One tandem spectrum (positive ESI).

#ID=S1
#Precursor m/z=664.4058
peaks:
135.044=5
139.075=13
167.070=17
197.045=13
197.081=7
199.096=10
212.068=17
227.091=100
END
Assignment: Candidate ion formulas, none certain: C36H58NO10+ 0.78. Top candidate: [M+NH4]+ of C36H54O10. Under C36H58NO10+: assigned ions: 227.091 C11H15O5+, 199.096 C10H15O4+, 197.081 C10H13O4+, 197.045 C9H9O5+, 167.070 C9H11O3+, 139.075 C8H11O2+, 135.044 C8H7O2+. Collision energy 27.5.

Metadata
Study organism: Ardisia japonica
Mass spectrometer: Q Exactive
Title: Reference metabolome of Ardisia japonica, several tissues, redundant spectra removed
